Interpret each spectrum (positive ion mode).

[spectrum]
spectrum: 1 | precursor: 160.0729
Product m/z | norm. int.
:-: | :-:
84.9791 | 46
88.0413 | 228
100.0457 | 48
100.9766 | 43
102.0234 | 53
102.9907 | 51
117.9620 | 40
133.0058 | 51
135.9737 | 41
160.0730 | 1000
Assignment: Not annotated. It comes off at 0.4 min.

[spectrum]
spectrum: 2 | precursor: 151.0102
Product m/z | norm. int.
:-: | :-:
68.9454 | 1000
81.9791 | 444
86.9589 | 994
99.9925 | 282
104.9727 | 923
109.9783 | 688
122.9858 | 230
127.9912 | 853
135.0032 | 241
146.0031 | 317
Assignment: Reads as inorganic or metal-containing ion. (p = 0.80). It comes off at 0.5 min.

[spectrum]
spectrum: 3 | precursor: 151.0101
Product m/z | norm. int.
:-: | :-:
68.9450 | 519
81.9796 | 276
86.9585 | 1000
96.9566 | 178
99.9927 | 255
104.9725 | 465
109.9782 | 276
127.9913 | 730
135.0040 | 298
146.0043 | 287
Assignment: Reads as inorganic or metal-containing ion. (p = 0.80). It comes off at 0.6 min.

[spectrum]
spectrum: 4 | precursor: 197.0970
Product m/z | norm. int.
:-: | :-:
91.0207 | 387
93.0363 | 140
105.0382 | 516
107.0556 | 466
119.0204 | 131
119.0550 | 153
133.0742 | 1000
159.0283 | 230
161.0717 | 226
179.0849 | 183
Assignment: Precursor loses H2O to 179.0849. It comes off at 0.6 min.

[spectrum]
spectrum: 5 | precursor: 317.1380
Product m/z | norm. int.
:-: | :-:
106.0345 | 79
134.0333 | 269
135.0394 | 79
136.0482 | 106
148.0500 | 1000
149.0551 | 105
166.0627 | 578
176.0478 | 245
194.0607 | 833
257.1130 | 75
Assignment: No confident match or formula. It comes off at 0.8 min.

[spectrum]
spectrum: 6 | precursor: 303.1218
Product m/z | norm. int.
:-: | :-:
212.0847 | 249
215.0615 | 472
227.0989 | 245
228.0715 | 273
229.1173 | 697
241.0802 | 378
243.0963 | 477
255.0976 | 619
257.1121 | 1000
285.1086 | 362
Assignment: Precursor loses H2O to 285.1086, CH2O2 to 257.1121, C2H4O2 to 243.0963, C2H2O3 to 229.1173. It comes off at 0.8 min.

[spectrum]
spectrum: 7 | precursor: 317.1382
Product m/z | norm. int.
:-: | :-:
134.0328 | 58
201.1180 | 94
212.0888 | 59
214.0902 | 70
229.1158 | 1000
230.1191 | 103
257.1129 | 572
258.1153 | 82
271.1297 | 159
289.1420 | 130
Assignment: Precursor loses CO to 289.1420, CH2O2 to 271.1297, C2H4O2 to 257.1129. It comes off at 1.0 min.

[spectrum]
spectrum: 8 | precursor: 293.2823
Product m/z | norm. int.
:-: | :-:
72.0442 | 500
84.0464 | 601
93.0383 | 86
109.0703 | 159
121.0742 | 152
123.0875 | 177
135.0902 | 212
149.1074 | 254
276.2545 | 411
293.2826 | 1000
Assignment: Precursor loses NH3 to 276.2545. Small ions: 72.0442 C3H6NO+. It comes off at 1.0 min.

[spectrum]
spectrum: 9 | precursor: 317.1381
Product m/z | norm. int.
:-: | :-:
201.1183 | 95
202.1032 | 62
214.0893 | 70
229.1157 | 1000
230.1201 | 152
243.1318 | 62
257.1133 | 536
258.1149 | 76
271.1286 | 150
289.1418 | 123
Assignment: Precursor loses CO to 289.1418, CH2O2 to 271.1286, C2H4O2 to 257.1133. It comes off at 1.0 min.

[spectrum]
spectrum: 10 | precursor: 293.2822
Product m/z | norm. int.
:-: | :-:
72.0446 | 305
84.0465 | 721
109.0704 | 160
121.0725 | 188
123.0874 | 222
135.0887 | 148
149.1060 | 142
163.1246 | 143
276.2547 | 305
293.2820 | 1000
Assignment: Precursor loses NH3 to 276.2547. Small ions: 72.0446 C3H6NO+. It comes off at 1.0 min.

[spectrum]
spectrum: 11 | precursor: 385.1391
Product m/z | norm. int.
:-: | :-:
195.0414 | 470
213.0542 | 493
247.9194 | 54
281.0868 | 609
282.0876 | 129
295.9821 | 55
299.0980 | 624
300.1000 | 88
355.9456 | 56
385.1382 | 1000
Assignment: Formula candidates: C15H21N4O8+ 0.08. It comes off at 1.1 min.

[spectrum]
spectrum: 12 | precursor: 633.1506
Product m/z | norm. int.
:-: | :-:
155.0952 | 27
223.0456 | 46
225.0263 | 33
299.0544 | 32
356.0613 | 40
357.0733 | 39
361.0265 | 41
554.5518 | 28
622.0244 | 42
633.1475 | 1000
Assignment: Tentative composition C27H30NaO16+. This scan alone may not settle the call. It comes off at 1.7 min.

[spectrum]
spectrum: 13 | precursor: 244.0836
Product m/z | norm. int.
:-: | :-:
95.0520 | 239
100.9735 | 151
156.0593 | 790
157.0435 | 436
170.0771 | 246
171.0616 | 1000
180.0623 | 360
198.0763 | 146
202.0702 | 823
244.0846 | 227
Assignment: Precursor loses C2H2O to 202.0702, CH2O2 to 198.0763. It comes off at 1.8 min.

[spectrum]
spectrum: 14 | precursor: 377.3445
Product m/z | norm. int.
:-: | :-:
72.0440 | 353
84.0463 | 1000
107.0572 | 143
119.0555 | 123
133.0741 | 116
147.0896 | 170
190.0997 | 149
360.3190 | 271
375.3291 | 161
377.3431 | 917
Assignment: Small ions: 72.0440 C3H6NO+. It comes off at 1.8 min.

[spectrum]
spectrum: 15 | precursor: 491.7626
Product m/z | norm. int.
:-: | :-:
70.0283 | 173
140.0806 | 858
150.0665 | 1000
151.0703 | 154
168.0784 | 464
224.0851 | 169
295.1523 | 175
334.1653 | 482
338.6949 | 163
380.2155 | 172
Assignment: Small ions: 70.0283 C3H4NO+. It comes off at 1.8 min.

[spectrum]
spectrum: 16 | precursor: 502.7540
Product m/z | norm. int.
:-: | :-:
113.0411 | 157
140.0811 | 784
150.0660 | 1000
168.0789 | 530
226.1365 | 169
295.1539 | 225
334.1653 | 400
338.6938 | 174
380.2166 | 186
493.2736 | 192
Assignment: No annotation. It comes off at 1.9 min.

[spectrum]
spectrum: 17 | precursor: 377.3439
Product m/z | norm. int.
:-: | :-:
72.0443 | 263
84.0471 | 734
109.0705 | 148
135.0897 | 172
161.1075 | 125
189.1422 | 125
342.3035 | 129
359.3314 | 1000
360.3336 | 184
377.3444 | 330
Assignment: Precursor loses H2O to 359.3314, H2O + NH3 to 342.3035. Small ions: 72.0443 C3H6NO+. It comes off at 1.9 min.

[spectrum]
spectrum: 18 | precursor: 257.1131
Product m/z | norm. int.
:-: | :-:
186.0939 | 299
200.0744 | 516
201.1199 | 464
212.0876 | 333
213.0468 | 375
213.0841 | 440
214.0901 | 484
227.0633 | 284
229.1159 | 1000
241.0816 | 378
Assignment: Precursor loses CO to 229.1159. It comes off at 2.3 min.

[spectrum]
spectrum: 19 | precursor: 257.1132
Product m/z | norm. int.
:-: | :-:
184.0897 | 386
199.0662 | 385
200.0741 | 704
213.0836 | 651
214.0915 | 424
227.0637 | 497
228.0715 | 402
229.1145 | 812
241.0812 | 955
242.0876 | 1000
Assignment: Precursor loses CO to 229.1145. It comes off at 2.4 min.

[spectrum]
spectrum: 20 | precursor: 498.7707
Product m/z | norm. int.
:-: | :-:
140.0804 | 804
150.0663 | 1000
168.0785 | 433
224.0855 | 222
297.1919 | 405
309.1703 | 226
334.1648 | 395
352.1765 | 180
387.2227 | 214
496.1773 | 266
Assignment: Not annotated. It comes off at 2.5 min.

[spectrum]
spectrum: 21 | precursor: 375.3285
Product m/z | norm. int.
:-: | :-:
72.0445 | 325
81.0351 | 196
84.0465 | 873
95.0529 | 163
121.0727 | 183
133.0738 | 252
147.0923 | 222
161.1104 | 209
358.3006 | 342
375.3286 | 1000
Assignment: Precursor loses NH3 to 358.3006. Small ions: 72.0445 C3H6NO+. It comes off at 2.5 min.

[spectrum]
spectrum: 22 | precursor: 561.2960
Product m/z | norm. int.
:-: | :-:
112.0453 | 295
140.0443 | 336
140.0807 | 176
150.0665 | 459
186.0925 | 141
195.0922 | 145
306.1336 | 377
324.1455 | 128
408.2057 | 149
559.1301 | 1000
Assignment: Small ions: 140.0443 C5H6N3O2+. It comes off at 2.8 min.

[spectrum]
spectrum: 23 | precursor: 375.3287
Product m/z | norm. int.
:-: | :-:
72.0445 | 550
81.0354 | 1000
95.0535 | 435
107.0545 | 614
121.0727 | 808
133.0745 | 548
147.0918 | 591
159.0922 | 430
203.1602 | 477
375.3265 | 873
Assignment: Small ions: 72.0445 C3H6NO+. It comes off at 2.9 min.

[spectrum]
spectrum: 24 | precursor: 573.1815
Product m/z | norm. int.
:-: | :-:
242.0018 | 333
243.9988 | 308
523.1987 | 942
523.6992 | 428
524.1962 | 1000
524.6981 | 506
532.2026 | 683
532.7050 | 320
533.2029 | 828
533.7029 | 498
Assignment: Formula candidates: C27H36Cl2KN4O3+ 0.28. It comes off at 3.1 min.

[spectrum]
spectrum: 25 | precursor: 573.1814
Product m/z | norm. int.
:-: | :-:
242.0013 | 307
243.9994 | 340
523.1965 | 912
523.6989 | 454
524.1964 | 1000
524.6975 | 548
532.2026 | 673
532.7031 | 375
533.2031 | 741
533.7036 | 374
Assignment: Formula candidates: C27H36Cl2KN4O3+ 0.33. It comes off at 3.2 min.

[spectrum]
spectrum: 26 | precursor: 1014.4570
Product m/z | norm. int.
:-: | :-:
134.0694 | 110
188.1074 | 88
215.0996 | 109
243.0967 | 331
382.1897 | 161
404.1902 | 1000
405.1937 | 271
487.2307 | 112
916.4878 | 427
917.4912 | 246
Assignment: Ion C48H68N7O15S+, likely [M+H]+ of C48H67N7O15S; structure open. (p = 0.71). It comes off at 3.5 min.
Fragment ions: 916.4878 C48H66N7O11+ loss of H2O4S; 215.0996 C4H15N4O6+; 188.1074 C12H14NO+

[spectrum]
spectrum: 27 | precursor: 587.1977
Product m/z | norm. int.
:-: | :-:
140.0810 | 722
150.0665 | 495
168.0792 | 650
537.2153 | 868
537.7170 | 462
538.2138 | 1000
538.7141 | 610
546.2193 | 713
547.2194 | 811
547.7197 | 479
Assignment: Formula candidates: C28H38Cl2KN4O3+ 0.34. It comes off at 3.6 min.

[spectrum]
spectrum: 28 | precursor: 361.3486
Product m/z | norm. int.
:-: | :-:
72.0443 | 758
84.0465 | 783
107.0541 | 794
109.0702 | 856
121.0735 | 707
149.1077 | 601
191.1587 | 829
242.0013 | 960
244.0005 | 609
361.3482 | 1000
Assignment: Small ions: 72.0443 C3H6NO+. It comes off at 3.8 min.

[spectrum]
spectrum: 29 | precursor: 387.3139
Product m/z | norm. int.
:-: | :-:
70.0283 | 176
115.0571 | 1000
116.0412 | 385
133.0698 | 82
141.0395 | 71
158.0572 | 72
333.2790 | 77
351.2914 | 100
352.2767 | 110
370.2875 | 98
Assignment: Precursor loses 2 H2O to 351.2914. Small ions: 70.0283 C3H4NO+. It comes off at 4.2 min.

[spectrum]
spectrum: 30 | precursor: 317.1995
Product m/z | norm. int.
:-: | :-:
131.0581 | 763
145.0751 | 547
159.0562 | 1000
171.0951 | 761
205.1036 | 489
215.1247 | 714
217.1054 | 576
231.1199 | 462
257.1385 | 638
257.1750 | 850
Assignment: Precursor loses C2H4O2 to 257.1750. It comes off at 4.4 min.

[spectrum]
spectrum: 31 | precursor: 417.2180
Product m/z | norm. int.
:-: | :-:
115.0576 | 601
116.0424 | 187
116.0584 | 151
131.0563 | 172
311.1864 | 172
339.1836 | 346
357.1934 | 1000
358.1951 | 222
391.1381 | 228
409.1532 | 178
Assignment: Precursor loses C2H4O2 to 357.1934. It comes off at 4.4 min.

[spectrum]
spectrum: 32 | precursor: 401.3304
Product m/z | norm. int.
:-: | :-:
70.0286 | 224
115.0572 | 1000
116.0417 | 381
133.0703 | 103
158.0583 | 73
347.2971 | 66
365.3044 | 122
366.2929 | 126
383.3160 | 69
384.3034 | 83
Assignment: Precursor loses 2 H2O to 365.3044. Small ions: 70.0286 C3H4NO+. It comes off at 4.4 min.

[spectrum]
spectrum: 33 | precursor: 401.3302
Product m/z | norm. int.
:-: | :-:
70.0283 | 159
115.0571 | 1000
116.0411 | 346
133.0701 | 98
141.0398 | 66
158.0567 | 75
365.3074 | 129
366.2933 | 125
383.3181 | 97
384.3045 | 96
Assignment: Precursor loses 2 H2O to 365.3074. Small ions: 70.0283 C3H4NO+. It comes off at 4.5 min.

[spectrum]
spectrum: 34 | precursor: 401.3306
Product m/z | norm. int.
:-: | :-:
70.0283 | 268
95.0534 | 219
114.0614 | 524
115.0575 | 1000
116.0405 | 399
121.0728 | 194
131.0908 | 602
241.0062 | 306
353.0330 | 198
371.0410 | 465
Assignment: Small ions: 70.0283 C3H4NO+. It comes off at 4.6 min.

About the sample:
Organism or sample type: Rivulariaceae (cyanobacteria)
MS platform: maXis
Preparation in this study: Cyanobacteria extracts and SPE fractions; UltiMate 3000 UPLC, Kinetex 1.7 um C18 column (50x2.1 mm), maXis Impact HD Q-TOF, ESI.
Method: C18 reversed phase LC-MS/MS, maXis Q-TOF, ESI
Title: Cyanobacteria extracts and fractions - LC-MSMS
Tags: Rivulariaceae, Cyanobacteria
